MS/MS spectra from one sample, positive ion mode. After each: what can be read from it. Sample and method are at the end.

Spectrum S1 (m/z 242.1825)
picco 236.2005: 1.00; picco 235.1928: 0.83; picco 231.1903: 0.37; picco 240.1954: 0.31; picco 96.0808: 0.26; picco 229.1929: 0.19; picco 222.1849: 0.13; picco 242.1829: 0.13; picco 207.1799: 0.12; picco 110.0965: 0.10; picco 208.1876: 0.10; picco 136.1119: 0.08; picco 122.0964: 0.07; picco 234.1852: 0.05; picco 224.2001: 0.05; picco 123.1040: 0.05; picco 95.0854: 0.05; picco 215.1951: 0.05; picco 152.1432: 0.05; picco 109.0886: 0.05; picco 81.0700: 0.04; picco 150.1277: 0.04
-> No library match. No formula scored well. Eluted at 4.8 min.

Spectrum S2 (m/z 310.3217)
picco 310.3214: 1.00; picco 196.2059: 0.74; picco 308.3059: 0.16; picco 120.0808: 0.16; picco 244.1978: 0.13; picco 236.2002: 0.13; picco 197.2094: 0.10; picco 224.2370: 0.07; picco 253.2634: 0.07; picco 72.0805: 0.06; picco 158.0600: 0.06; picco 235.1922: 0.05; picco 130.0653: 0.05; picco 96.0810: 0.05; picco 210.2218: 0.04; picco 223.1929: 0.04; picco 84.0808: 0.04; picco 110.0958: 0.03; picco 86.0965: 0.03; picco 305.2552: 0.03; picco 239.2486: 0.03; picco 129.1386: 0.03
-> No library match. Ranked ion formulas (unconfirmed): C19H40N3+ (67% of fragment height). Low-mass fragments fit 96.0810 C6H10N+, 84.0808 C5H10N+, 72.0805 C4H10N+. Eluted at 4.9 min.

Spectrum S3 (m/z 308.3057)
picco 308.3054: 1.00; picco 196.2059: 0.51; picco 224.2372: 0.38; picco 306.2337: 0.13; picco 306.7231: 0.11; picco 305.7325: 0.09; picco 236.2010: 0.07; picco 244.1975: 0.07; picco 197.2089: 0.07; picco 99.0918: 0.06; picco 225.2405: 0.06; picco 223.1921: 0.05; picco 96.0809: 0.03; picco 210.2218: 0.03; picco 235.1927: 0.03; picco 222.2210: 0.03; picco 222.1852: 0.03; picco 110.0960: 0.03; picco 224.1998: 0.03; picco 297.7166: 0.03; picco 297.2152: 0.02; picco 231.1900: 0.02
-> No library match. Ranked ion formulas (unconfirmed): C19H38N3+ (43% of fragment height). Low-mass fragments fit 110.0960 C7H12N+, 99.0918 C5H11N2+, 96.0809 C6H10N+. Eluted at 4.8 min.

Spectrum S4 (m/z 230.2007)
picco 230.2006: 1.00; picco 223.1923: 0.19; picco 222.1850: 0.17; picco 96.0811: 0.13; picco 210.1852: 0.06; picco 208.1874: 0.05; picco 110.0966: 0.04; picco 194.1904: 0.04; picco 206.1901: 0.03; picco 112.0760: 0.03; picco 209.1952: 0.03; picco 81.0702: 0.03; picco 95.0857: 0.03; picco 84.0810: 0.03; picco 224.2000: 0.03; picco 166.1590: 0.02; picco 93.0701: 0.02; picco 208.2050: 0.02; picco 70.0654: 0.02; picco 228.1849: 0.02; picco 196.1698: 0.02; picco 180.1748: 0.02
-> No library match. No formula scored well. Eluted at 5.2 min.

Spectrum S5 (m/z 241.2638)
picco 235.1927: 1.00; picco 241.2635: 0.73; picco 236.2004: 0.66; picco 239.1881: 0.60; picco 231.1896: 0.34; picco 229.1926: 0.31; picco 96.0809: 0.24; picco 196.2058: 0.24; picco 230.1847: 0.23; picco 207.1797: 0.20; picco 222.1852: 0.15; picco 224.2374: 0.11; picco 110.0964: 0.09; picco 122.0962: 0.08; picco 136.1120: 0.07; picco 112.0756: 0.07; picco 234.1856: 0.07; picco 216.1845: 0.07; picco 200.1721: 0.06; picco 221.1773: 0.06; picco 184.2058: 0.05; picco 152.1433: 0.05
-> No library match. No formula scored well. Precursor loses NH3 to 224.2374, C2H7N to 196.2058. Eluted at 4.6 min.

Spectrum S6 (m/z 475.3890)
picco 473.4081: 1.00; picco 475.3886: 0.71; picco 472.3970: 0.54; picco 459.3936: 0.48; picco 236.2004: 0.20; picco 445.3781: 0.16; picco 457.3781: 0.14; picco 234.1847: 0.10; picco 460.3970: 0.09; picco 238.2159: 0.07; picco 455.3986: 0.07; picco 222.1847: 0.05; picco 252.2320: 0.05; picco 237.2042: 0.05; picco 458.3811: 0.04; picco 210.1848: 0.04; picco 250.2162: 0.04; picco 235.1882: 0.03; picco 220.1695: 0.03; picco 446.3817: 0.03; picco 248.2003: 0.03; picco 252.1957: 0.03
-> Tentative composition C29H51N2O3+. This ion alone may not settle the call. Eluted at 5.2 min.

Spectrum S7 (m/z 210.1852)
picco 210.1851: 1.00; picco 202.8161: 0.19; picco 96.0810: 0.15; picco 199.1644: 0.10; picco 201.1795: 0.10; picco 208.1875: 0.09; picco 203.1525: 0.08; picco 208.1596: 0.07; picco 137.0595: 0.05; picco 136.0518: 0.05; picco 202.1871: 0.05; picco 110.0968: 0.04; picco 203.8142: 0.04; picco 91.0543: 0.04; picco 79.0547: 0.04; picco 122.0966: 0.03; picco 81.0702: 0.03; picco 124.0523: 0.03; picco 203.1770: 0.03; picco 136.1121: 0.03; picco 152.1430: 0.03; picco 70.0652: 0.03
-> Tentative composition C13H24NO+. Eluted at 4.9 min.

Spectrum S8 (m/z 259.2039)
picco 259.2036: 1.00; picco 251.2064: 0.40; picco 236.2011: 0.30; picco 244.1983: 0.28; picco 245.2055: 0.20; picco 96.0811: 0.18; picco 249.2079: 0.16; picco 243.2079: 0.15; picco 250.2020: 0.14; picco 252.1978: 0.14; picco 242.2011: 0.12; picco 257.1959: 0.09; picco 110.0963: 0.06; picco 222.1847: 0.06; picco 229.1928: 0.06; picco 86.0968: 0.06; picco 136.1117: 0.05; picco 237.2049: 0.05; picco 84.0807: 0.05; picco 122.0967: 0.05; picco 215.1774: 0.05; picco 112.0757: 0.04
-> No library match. No formula scored well. Precursor loses CH2O to 229.1928. Low-mass fragments fit 96.0811 C6H10N+, 86.0968 C5H12N+. Eluted at 4.9 min.

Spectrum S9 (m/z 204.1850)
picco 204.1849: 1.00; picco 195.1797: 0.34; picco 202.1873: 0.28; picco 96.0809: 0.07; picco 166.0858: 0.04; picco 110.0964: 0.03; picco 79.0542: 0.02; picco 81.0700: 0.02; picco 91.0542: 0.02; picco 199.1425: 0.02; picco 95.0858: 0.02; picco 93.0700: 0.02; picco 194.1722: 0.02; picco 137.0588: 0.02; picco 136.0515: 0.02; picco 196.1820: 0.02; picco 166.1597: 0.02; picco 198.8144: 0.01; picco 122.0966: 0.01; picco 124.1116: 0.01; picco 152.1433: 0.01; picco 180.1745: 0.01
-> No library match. No formula scored well. Eluted at 4.9 min.

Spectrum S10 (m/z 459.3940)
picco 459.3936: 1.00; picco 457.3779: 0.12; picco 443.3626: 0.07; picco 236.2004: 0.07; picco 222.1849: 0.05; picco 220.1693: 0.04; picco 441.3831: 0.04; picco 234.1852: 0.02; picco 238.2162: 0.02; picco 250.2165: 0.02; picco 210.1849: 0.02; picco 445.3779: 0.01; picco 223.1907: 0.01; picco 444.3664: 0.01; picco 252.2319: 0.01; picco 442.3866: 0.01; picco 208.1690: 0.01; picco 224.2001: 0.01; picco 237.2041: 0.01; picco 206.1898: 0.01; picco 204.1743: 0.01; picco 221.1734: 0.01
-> Composition C29H51N2O2+; not identified further. Confidence 0.98. Eluted at 5.2 min.
Peak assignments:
- 204.1743 C14H22N+
- 206.1898 C14H24N+
- 208.1690 C13H22NO+
- 210.1849 C13H24NO+
- 220.1693 C14H22NO+
- 222.1849 C14H24NO+
- 224.2001 C14H26NO+
- 234.1852 C15H24NO+
- 236.2004 C15H26NO+
- 238.2162 C15H28NO+
- 250.2165 C16H28NO+
- 252.2319 C16H30NO+
- 441.3831 C29H49N2O+
- 443.3626 C28H47N2O2+
- 445.3779 C28H49N2O2+
- 459.3936 precursor

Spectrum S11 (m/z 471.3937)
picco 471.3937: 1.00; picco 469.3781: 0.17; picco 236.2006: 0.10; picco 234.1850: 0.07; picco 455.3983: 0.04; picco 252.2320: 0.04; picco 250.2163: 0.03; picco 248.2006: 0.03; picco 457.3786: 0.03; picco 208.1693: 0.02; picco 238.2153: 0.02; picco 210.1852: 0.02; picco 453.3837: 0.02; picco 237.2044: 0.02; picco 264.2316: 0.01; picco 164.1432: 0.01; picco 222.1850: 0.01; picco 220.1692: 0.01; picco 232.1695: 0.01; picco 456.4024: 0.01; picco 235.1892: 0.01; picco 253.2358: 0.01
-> Composition C30H51N2O2+; not identified further. Class: Quinolizidines. Confidence 0.94. Eluted at 5.2 min.
Peak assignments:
- 164.1432 C11H18N+
- 208.1693 C13H22NO+
- 210.1852 C13H24NO+
- 220.1692 C14H22NO+
- 222.1850 C14H24NO+
- 232.1695 C15H22NO+
- 234.1850 C15H24NO+
- 236.2006 C15H26NO+
- 238.2153 C15H28NO+
- 248.2006 C16H26NO+
- 250.2163 C16H28NO+
- 252.2320 C16H30NO+
- 264.2316 C17H30NO+
- 453.3837 C30H49N2O+
- 457.3786 C29H49N2O2+
- 471.3937 precursor

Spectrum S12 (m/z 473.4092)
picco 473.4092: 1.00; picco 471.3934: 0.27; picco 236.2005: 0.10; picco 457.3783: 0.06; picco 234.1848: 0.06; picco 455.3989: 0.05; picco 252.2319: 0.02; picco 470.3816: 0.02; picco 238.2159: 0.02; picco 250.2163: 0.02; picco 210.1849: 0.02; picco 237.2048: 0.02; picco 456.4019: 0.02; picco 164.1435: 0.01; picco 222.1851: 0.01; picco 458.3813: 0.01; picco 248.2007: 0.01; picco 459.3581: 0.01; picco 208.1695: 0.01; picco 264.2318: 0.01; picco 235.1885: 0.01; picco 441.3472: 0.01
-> Composition C30H53N2O2+; not identified further. Eluted at 5.3 min.

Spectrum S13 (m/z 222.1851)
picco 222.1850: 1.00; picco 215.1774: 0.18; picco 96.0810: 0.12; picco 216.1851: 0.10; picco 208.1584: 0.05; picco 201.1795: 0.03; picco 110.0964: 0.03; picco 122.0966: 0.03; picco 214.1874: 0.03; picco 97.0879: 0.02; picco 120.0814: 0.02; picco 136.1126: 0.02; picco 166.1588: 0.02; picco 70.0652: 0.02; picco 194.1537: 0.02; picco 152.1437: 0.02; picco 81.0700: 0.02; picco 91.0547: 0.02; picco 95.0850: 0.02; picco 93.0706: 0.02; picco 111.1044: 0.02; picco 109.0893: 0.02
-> Tentative composition C14H24NO+. Eluted at 4.6 min.

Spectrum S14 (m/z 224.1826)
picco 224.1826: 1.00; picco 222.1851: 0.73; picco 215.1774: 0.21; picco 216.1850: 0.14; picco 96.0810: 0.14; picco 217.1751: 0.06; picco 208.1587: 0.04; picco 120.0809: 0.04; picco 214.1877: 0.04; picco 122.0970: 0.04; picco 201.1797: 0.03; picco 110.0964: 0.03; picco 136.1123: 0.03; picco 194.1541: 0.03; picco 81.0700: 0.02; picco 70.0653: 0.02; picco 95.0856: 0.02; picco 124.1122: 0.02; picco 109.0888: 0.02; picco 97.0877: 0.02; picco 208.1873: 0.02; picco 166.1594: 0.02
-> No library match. No formula scored well. Eluted at 4.6 min.

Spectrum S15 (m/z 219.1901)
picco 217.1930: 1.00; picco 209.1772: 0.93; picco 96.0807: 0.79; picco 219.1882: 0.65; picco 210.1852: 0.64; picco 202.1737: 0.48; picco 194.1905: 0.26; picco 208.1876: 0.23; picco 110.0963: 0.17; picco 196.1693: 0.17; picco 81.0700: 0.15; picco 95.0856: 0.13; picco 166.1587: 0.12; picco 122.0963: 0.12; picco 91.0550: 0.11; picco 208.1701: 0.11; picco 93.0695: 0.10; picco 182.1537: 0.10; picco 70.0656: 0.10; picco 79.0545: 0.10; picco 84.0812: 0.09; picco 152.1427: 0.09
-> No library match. No formula scored well. Eluted at 5.0 min.

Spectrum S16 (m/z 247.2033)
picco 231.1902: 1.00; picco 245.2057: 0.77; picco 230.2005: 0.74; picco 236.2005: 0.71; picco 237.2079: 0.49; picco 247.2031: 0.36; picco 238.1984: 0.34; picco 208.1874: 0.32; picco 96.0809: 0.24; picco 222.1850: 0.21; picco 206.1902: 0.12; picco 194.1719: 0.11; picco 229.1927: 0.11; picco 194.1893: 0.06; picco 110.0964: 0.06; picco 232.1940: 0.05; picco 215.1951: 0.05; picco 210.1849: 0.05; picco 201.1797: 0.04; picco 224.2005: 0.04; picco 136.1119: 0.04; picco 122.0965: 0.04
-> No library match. No formula scored well. Precursor loses H2O to 229.1927. Eluted at 5.2 min.

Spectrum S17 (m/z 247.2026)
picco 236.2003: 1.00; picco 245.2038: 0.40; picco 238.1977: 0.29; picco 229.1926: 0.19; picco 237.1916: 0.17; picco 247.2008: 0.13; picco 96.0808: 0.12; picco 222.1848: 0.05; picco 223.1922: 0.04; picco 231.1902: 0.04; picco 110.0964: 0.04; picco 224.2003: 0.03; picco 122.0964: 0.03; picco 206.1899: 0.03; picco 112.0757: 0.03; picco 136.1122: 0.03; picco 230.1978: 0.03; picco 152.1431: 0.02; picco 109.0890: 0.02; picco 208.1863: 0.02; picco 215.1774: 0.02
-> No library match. No formula scored well. Precursor loses H2O to 229.1926. Eluted at 4.8 min.

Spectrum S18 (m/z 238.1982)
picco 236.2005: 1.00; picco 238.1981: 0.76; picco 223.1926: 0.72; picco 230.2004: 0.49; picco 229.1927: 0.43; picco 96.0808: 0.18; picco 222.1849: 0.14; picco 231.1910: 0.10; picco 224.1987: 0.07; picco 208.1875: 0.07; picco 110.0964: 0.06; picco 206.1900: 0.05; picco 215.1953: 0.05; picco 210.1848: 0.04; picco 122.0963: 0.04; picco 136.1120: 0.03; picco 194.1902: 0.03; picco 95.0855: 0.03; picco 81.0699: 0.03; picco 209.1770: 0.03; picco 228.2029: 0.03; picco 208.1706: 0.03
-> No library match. No formula scored well. Eluted at 5.2 min.

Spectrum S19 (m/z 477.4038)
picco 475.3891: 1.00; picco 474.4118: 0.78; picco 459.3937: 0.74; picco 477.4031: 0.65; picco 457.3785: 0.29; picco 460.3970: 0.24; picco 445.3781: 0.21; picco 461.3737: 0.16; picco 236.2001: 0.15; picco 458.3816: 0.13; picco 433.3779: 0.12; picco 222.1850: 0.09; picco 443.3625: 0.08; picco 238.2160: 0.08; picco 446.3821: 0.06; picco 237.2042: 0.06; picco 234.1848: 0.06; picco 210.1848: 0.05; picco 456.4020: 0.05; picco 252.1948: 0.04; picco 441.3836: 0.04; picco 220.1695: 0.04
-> C29H53N2O3+; most likely C29H52N2O3 as [M+H]+. No structure assigned. Eluted at 5.2 min.

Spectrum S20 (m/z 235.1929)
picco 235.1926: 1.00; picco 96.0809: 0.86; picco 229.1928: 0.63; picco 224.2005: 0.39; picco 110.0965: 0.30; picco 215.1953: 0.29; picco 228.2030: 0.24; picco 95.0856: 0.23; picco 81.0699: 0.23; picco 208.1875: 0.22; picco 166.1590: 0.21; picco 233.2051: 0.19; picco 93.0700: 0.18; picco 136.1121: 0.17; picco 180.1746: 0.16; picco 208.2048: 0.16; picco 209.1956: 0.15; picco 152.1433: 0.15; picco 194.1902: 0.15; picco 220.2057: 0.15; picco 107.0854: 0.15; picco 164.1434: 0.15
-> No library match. No formula scored well. Low-mass fragments fit 166.1590 C11H20N+, 164.1434 C11H18N+, 152.1433 C10H18N+, 136.1121 C9H14N+, 110.0965 C7H12N+, 96.0809 C6H10N+. Eluted at 5.3 min.

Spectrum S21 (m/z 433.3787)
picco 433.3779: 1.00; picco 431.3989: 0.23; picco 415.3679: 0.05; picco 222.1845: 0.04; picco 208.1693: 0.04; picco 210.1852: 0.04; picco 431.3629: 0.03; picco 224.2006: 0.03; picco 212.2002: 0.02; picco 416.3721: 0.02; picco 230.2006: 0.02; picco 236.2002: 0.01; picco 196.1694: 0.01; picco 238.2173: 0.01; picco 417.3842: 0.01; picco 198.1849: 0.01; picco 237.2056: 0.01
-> C27H49N2O2+; most likely C27H48N2O2 as [M+H]+. No structure assigned. Eluted at 5.3 min.

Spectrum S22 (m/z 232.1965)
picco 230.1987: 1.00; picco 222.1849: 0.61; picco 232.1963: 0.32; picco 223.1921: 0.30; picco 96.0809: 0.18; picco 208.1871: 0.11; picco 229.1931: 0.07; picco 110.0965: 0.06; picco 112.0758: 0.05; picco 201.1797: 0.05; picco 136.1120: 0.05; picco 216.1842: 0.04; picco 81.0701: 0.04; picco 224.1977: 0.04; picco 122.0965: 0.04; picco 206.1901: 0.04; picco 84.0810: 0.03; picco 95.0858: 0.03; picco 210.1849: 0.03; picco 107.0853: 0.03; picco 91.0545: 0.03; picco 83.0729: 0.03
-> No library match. No formula scored well. Eluted at 4.7 min.

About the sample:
Organism or sample type: Xestospongia (sponge)
Setting: Solomon Islands
Method: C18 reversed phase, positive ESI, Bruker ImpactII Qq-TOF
Material: frozen sponge tissue
Extract: dichloromethane-methanol (1:1)
Project: Mass spec data for marine sponges of disparate phylogeny
Tags: Marine sponge, Natural products
